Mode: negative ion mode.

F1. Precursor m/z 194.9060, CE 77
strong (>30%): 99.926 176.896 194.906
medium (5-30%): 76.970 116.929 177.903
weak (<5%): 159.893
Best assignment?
Likely inorganic or metal-containing ion. Estimated probability 0.80. RT = 18.5 min

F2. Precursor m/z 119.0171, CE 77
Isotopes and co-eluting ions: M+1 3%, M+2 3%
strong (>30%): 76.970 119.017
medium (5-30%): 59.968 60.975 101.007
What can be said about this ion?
Best ion formula, uncertain: C4H7O2S-. Likely class: Sulfonyls. Estimated probability 0.51. RT = 18.5 min.
Peak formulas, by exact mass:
119.017 C4H7O2S- (precursor)
101.007 C4H5OS- loss of H2O
76.970 CHO2S- loss of C3H6
60.975 CHOS- loss of C3H6O

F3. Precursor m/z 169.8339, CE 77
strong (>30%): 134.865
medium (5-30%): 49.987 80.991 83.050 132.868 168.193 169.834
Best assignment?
Likely inorganic or metal-containing ion. Estimated probability 0.65. RT = 18.5 min

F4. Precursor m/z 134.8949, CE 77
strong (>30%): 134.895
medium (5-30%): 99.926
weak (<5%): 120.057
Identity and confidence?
Likely inorganic or metal-containing ion. A better scan would help confirm this. Estimated probability 0.78. RT = 18.5 min

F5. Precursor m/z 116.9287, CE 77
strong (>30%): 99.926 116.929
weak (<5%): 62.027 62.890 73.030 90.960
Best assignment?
Likely inorganic or metal-containing ion. Estimated probability 0.65. RT = 18.5 min

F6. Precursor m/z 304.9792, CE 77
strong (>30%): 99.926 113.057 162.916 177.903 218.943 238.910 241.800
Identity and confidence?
Likely inorganic or metal-containing ion. Estimated probability 0.80. RT = 18.5 min

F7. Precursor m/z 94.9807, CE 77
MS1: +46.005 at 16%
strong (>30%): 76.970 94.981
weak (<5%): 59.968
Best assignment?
Composition CH3O3S-; not identified further. A better scan would help confirm this. Estimated probability 0.90. RT = 18.5 min.
Possible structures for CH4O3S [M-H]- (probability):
Methanesulfonic acid, CS(=O)(=O)O, p=0.23
C=S(=O)(O)O, p=0.03
other, p=0.74
Peak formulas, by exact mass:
94.981 CH3O3S- (precursor)
76.970 CHO2S- loss of H2O

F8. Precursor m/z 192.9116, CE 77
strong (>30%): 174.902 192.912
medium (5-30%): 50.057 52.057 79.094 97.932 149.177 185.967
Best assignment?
Likely inorganic or metal-containing ion. A better scan would help confirm this. Estimated probability 0.78. RT = 18.5 min

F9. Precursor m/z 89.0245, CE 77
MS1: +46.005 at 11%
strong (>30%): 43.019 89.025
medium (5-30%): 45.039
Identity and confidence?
Composition C3H5O3-; not identified further. A better scan would help confirm this. Estimated probability 0.98. RT = 18.5 min.
Peak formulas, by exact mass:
89.025 C3H5O3- (precursor)
43.019 C2H3O- loss of CH2O2

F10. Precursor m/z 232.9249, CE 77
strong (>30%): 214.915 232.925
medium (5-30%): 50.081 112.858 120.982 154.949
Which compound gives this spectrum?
Likely inorganic or metal-containing ion. Estimated probability 0.65. RT = 18.5 min

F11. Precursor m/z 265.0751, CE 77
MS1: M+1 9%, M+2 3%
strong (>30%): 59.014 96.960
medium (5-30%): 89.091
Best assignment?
Best ion formula, uncertain: C10H17O6S-. Estimated probability 0.83. RT = 18.5 min.
Peak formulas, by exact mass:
96.960 HO4S-
59.014 C2H3O2-

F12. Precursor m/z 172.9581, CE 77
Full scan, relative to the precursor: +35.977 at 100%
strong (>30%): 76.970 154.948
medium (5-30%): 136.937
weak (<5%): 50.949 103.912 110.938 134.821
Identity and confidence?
Best ion formula, uncertain: C2H5O5S2-. A better scan would help confirm this. Estimated probability 0.87. RT = 18.5 min.
Peak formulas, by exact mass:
154.948 C2H3O4S2- loss of H2O
136.937 C2HO3S2- loss of 2 H2O
76.970 CHO2S- loss of CH4O3S

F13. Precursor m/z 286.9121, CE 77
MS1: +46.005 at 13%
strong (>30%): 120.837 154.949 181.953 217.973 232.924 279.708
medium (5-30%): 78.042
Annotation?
Likely inorganic or metal-containing ion. Estimated probability 0.65. RT = 18.5 min

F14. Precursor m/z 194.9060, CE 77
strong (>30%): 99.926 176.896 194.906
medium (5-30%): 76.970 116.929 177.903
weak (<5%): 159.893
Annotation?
Likely inorganic or metal-containing ion. Estimated probability 0.80. RT = 18.5 min

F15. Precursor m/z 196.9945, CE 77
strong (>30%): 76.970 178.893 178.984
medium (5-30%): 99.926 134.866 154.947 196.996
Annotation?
Likely inorganic or metal-containing ion. Estimated probability 0.80. The spectrum may be mixed. RT = 18.5 min

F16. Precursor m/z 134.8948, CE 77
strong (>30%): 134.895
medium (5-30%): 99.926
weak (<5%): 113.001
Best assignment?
Likely inorganic or metal-containing ion. A better scan would help confirm this. Estimated probability 0.78. RT = 18.5 min

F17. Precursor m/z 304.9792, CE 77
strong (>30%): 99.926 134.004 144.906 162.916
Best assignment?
Likely inorganic or metal-containing ion. Estimated probability 0.80. RT = 18.6 min

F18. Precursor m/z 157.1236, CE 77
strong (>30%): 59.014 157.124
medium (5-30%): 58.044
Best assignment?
Likely formula C9H18O2 ([M-H]-, ion C9H17O2-). A better scan would help confirm this. Estimated probability 0.76. The spectrum may be mixed. RT = 18.6 min.
Possible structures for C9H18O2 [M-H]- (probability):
Heptyl acetate, CCCCCCCOC(C)=O, p=0.26
other, p=0.74
Peak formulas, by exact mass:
157.124 C9H17O2- (precursor)
59.014 C2H3O2- loss of C7H14

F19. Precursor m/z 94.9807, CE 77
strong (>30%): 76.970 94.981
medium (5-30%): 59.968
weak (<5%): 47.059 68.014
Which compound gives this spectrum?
Composition CH3O3S-; not identified further. A better scan would help confirm this. Estimated probability 0.90. RT = 18.6 min.
Possible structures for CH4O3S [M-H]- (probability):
Methanesulfonic acid, CS(=O)(=O)O, p=0.23
C=S(=O)(O)O, p=0.03
other, p=0.74
Peak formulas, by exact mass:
94.981 CH3O3S- (precursor)
76.970 CHO2S- loss of H2O

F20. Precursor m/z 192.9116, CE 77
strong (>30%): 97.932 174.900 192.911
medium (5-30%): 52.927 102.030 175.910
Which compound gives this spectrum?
Likely inorganic or metal-containing ion. A better scan would help confirm this. Estimated probability 0.78. RT = 18.6 min

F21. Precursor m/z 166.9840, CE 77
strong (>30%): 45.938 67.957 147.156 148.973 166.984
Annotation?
Likely inorganic or metal-containing ion. Estimated probability 0.65. RT = 18.6 min

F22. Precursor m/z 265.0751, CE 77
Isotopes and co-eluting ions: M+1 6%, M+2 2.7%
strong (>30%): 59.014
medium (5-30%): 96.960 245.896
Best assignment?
Likely formula C10H18O6S ([M-H]-, ion C10H17O6S-). Estimated probability 0.74. RT = 18.6 min.
Peak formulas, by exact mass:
96.960 HO4S-
59.014 C2H3O2-

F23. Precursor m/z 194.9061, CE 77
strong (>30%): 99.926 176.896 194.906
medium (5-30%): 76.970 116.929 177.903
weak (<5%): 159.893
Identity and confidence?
Likely inorganic or metal-containing ion. Estimated probability 0.80. RT = 18.6 min

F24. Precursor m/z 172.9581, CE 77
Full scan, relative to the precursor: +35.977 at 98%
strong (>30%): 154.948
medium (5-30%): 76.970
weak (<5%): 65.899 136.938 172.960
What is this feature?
Best ion formula, uncertain: C2H5O5S2-. A better scan would help confirm this. Estimated probability 0.87. RT = 18.6 min.
Peak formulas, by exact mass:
172.960 C2H5O5S2- (precursor)
154.948 C2H3O4S2- loss of H2O
136.938 C2HO3S2- loss of 2 H2O
76.970 CHO2S- loss of CH4O3S

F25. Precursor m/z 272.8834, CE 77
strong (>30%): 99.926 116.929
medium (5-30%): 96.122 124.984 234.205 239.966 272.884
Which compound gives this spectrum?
Likely inorganic or metal-containing ion. Estimated probability 0.65. RT = 18.6 min

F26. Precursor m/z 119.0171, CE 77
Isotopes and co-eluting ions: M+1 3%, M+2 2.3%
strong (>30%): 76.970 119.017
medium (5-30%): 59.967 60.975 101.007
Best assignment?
Best ion formula, uncertain: C4H7O2S-. Likely class: Sulfonyls. Estimated probability 0.51. RT = 18.6 min.
Peak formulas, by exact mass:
119.017 C4H7O2S- (precursor)
101.007 C4H5OS- loss of H2O
76.970 CHO2S- loss of C3H6
60.975 CHOS- loss of C3H6O

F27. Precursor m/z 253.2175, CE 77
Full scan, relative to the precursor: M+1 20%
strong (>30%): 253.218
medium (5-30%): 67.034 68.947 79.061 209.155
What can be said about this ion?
Likely formula C16H30O2 ([M-H]-, ion C16H29O2-). RT = 18.6 min

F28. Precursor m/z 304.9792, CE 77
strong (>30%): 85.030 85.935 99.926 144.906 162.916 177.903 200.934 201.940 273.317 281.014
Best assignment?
Likely inorganic or metal-containing ion. Estimated probability 0.80. RT = 18.6 min

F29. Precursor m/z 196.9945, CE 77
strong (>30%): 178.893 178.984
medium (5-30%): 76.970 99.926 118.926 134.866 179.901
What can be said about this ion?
Likely inorganic or metal-containing ion. Estimated probability 0.80. The spectrum may be mixed. RT = 18.6 min

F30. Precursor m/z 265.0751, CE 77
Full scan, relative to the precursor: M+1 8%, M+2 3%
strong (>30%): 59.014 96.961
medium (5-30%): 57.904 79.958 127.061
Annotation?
Likely formula C10H18O6S ([M-H]-, ion C10H17O6S-). A better scan would help confirm this. Estimated probability 0.76. RT = 18.6 min.
Peak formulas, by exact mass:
96.961 HO4S-
59.014 C2H3O2-

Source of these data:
Organism: Escherichia coli
Acquired on: Thermo Orbitrap Exploris 240
Material: bacterial cell pellet
Strain: clinical isolate
Time: 2 h
Dose: 4x MIC
Project: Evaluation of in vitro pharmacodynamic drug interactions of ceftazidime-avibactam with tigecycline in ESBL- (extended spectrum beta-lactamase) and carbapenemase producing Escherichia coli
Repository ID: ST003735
